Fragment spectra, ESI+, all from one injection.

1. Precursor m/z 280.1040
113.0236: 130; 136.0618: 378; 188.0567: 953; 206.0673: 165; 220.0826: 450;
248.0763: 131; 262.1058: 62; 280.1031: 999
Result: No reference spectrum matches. Formula: undetermined. Precursor loses C2H4O2 to 220.0826. Fragments with one fitting formula: 136.0618 C5H6N5+, 113.0236 C5H5O3+. Commonly read as 136.0618 (protonated adenine), though other structures fit. Observed at 3.4 min.

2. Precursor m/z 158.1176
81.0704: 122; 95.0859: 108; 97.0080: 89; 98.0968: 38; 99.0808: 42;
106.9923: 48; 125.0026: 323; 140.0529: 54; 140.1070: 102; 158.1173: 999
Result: Ion formula C8H16NO2+; adduct and structure open. Observed at 3.4 min.

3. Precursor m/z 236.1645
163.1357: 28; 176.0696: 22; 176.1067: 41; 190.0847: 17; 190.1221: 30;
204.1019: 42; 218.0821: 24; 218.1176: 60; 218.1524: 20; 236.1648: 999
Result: C14H22NO2+; most likely C14H21NO2 as [M+H]+. No structure assigned. Observed at 3.4 min.

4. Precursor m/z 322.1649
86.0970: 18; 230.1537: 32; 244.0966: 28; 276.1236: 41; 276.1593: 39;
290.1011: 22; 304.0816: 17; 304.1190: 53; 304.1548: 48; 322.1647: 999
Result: C17H24NO5+; most likely C17H23NO5 as [M+H]+. No structure assigned. Observed at 3.4 min.
Annotated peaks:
m/z 86.0970 C5H12N+
m/z 230.1537 C15H20NO+ (C2H4O4 lost)
m/z 244.0966 C14H14NO3+ (C3H10O2 lost)
m/z 276.1236 C15H18NO4+ (C2H6O lost)
m/z 276.1593 C16H22NO3+ (CH2O2 lost)
m/z 304.1548 C17H22NO4+ (H2O lost)
m/z 322.1647 C17H24NO5+ (precursor)

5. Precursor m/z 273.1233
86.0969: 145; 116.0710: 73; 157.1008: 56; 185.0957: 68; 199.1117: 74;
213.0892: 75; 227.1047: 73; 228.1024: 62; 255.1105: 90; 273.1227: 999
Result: C15H17N2O3+; most likely C15H16N2O3 as [M+H]+. No structure assigned. Observed at 3.4 min.
Annotated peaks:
m/z 86.0969 C5H12N+
m/z 116.0710 C5H10NO2+
m/z 157.1008 C12H13+
m/z 185.0957 C13H13O+ (C2H4N2O2 lost)
m/z 199.1117 C14H15O+ (CH2N2O2 lost)
m/z 228.1024 C14H14NO2+ (CH3NO lost)
m/z 273.1227 C15H17N2O3+ (precursor)

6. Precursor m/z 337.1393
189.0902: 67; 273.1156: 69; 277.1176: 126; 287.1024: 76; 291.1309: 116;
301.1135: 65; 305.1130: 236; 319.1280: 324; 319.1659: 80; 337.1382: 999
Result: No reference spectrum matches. Formula: undetermined. Precursor loses CH4O to 305.1130. Observed at 3.4 min.

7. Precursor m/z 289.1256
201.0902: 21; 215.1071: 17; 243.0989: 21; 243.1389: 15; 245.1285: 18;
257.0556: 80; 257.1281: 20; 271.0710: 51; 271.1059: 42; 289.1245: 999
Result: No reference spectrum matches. Formula: undetermined. Observed at 3.5 min.

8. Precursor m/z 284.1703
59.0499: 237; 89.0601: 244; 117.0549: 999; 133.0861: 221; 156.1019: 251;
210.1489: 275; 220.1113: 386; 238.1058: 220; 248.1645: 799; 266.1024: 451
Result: Ion formula C11H26NO7+; adduct and structure open. This scan alone may not settle the call. Observed at 3.5 min.

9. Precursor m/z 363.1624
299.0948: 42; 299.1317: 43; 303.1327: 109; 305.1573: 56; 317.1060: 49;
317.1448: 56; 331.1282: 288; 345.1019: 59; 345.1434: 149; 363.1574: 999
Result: Reads as calcium adduct ion (CaC14H31N2O4S+). Observed at 3.5 min.

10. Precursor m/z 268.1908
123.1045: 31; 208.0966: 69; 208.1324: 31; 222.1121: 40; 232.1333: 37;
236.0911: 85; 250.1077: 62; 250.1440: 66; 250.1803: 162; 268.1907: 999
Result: Ion formula C15H26NO3+; adduct and structure open. Observed at 3.5 min.

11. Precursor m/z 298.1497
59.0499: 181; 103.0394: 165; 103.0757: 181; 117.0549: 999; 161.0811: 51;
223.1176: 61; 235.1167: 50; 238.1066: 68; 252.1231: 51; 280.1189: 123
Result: Tentatively COC(=O)COCCOCCOCCOCC(=O)O (C11H20O8, [M+NH4]+). Class: Carboxylic acids and derivatives. Observed at 3.5 min.
Annotated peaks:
m/z 59.0499 C3H7O+
m/z 103.0394 C4H7O3+
m/z 103.0757 C5H11O2+
m/z 117.0549 C5H9O3+
m/z 161.0811 C7H13O4+
m/z 223.1176 C9H19O6+ (C2H5NO2 lost)
Ranked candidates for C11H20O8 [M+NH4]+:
COC(=O)COCCOCCOCCOCC(=O)O: 0.53
not listed: 0.47

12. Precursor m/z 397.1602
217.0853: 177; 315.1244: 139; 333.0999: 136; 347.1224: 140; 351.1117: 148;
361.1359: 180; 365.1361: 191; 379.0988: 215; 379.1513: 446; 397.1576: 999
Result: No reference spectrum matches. Formula: undetermined. Precursor loses H2O to 379.1513, CH4O to 365.1361. Observed at 3.6 min.

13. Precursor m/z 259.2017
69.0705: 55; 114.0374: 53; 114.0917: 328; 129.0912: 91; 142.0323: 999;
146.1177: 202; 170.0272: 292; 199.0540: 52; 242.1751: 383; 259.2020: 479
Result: C13H27N2O3+; most likely C13H26N2O3 as [M+H]+. No structure assigned. Observed at 3.6 min.

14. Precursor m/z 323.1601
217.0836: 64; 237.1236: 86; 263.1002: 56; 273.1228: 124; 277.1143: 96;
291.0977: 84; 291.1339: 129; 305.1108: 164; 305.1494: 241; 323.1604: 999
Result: Ion formula probably C16H23N2O5+. Observed at 3.6 min.

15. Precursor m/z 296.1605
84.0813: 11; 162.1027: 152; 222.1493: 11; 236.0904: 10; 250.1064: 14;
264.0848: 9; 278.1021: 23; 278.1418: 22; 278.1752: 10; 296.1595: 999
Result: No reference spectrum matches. Ranked ion formulas (unconfirmed): C14H22N3O4+ (49% of fragment height). Fragments with one fitting formula: 162.1027 C9H12N3+, 84.0813 C5H10N+. Observed at 3.6 min.

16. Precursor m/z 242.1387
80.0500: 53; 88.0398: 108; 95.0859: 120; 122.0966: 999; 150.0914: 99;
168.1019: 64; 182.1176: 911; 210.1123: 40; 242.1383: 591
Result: Tentatively C=C(C)C1CNC(C(=O)OC)C1CC(=O)OC (C12H19NO4, [M+H]+). Class: Carboxylic acids and derivatives. Observed at 3.6 min.
Annotated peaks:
m/z 80.0500 C5H6N+
m/z 88.0398 C3H6NO2+
m/z 95.0859 C7H11+
m/z 122.0966 C8H12N+
m/z 150.0914 C9H12NO+ (C3H8O3 lost)
m/z 168.1019 C9H14NO2+ (C3H6O2 lost)
m/z 182.1176 C10H16NO2+ (C2H4O2 lost)
m/z 210.1123 C11H16NO3+ (CH4O lost)
m/z 242.1383 C12H20NO4+ (precursor)
Ranked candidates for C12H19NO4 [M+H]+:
C=C(C)C1CNC(C(=O)OC)C1CC(=O)OC: 0.63
not listed: 0.37

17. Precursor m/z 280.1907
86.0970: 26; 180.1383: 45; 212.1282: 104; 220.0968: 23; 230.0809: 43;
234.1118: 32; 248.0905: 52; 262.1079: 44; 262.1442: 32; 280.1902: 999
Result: Ion formula probably C16H26NO3+. Observed at 3.6 min.

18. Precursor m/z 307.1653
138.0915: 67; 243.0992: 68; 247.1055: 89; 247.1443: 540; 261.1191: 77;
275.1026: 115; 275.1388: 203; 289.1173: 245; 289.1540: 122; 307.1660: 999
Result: Ion formula probably C16H23N2O4+. Observed at 3.6 min.
Annotated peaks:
m/z 138.0915 C8H12NO+
m/z 247.1443 C14H19N2O2+ (C2H4O2 lost)
m/z 275.1388 C15H19N2O3+ (CH4O lost)
m/z 307.1660 C16H23N2O4+ (precursor)

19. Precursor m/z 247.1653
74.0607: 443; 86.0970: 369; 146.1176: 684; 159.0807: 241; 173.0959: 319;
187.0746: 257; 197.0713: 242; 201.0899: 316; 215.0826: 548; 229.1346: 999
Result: Ion formula C11H23N2O4+; adduct and structure open. This scan alone may not settle the call. Observed at 3.7 min.

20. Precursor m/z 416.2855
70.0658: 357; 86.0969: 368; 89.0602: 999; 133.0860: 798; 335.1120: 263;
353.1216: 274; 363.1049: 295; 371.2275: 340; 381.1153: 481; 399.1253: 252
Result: Ion formula C18H42NO9+; adduct and structure open. Class: Organooxygen compounds. This scan alone may not settle the call. Observed at 3.7 min.
Annotated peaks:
m/z 89.0602 C4H9O2+
m/z 133.0860 C6H13O3+
m/z 371.2275 C16H35O9+ (C2H7N lost)

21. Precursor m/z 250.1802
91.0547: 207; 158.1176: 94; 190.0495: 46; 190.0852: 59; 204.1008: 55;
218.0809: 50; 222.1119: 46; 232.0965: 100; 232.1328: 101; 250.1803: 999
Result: Ion formula C15H24NO2+; adduct and structure open. Observed at 3.7 min.

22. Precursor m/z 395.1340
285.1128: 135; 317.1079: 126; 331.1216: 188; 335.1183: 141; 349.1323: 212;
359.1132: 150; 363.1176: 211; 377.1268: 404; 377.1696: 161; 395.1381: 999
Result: Reads as calcium adduct ion (CaC13H29N3O6S+). Observed at 3.7 min.

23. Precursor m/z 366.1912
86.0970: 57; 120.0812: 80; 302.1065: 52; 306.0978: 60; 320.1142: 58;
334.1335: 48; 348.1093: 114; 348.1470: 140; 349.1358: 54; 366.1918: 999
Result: Ion formula probably C19H28NO6+. Observed at 3.8 min.

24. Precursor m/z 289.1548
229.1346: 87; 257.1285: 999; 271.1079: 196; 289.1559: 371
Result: Tentatively COC(=O)c1ccc(C)cc1C1=NC(C)(C(C)C)C(=O)N1 (C16H20N2O3, [M+H]+). Observed at 3.8 min.
Annotated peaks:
m/z 229.1346 C14H17N2O+ (C2H4O2 lost)
m/z 257.1285 C15H17N2O2+ (CH4O lost)
m/z 289.1559 C16H21N2O3+ (precursor)
Ranked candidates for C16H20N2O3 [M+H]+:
COC(=O)c1ccc(C)cc1C1=NC(C)(C(C)C)C(=O)N1: 0.62
Imazamethabenz methyl (meta), COC(=O)c1cc(C)ccc1C1=NC(C)(C(C)C)C(=O)N1: 0.16
Rollipyrrole, C=CC1=C(C)C(=O)NC1(C=C1NC(=O)C(CC)=C1C)OC: 0.06
CCC1=C(C)C(=O)NC1=Cc1[nH]c(C)c(C(=O)OC)c1C: 0.04
not listed: 0.12

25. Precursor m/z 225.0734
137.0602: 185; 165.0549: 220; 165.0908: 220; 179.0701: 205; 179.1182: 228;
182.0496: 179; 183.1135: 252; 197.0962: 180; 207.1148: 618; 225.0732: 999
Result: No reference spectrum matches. Formula: undetermined. Observed at 3.8 min.

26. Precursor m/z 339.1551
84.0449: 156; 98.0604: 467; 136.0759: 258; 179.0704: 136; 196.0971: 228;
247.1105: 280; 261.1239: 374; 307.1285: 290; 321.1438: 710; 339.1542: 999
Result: C16H23N2O6+; most likely C16H22N2O6 as [M+H]+. No structure assigned. Observed at 3.8 min.

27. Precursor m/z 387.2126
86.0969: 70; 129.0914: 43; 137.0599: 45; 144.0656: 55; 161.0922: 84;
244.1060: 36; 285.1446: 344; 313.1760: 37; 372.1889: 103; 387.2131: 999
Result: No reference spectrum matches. Ranked ion formulas (unconfirmed): C18H31N2O7+ (82% of fragment height). Fragments with one fitting formula: 161.0922 C6H13N2O3+, 144.0656 C6H10NO3+, 129.0914 C7H13O2+, 86.0969 C5H12N+. Commonly read as 86.0969 (leucine or isoleucine immonium), though other structures fit. Observed at 3.8 min.

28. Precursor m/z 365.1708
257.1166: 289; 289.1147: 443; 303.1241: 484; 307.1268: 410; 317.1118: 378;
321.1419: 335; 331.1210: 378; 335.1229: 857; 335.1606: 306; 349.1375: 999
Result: C18H25N2O6+; most likely C18H21NO6 as [M+NH4]+. No structure assigned. This scan alone may not settle the call. Observed at 3.8 min.
Annotated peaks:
m/z 303.1241 C17H19O5+ (CH6N2O lost)
m/z 335.1606 C17H23N2O5+ (CH2O lost)

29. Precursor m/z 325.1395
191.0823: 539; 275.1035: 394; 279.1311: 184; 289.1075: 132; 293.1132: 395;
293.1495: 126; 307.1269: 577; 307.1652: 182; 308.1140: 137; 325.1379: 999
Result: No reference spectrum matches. Formula: undetermined. Precursor loses NH3 to 308.1140, CH4O to 293.1132. Observed at 3.8 min.

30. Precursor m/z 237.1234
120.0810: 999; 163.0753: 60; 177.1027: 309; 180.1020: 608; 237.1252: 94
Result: Likely methyl (2S)-2-[(2-aminoacetyl)amino]-3-phenylpropanoate, COC(=O)C(Cc1ccccc1)NC(=O)CN or a close isomer (C12H16N2O3, [M+H]+). Class: Carboxylic acids and derivatives. Observed at 3.8 min.
Annotated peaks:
m/z 120.0810 C8H10N+
m/z 163.0753 C10H11O2+ (C2H6N2O lost)
m/z 177.1027 C10H13N2O+ (C2H4O2 lost)
m/z 180.1020 C10H14NO2+ (C2H3NO lost)
m/z 237.1252 C12H17N2O3+ (precursor)
Ranked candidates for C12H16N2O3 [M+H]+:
methyl (2S)-2-[(2-aminoacetyl)amino]-3-phenylpropanoate, COC(=O)C(Cc1ccccc1)NC(=O)CN: 0.74
not listed: 0.26

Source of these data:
Source given for the study: dissolved organic matter
MS platform: Q Exactive Plus
Preparation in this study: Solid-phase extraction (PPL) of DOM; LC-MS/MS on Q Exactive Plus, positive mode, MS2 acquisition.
Sample metadata: material: dissolved organic matter, PPL extract
Data set: NIOZ data for DOM interlaboratory study
Repository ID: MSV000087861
